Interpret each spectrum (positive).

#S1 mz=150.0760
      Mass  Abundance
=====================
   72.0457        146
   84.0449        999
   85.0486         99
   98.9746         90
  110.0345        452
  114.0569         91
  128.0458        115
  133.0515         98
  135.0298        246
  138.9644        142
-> Ion formula probably C5H12NO4+. Retention time: 0.2 min.

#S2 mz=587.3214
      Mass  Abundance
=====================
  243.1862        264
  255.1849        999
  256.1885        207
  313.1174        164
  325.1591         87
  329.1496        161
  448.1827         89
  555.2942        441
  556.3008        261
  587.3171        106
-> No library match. No formula scored well. Mass differences fit CH4O to 555.2942. Retention time: 4.7 min.

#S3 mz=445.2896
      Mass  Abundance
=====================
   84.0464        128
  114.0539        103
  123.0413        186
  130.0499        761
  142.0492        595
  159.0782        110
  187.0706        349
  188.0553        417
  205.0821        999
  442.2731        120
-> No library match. No formula scored well. Low-mass fragments fit 142.0492 C6H8NO3+, 130.0499 C5H8NO3+. Retention time: 4.7 min.

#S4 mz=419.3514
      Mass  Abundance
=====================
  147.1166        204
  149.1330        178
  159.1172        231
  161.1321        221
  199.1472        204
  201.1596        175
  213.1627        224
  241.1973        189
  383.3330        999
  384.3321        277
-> The ion is C27H47O3+. Another ion of the same compound would help confirm this. Retention time: 5.4 min.

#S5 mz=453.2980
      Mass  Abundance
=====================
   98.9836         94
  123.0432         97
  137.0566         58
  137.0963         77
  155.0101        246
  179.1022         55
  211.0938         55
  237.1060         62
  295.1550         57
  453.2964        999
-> Ion formula probably C27H42NaO4+. Another ion of the same compound would help confirm this. Retention time: 6.5 min.

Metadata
Organism: Ceratotherium simum simum
Acquired on: maXis
Study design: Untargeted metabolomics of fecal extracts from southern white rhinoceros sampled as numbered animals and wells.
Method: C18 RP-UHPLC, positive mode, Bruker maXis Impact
Material: feces
Extract: methanol
Dataset: SD Zoo - TheWilds - Maxis
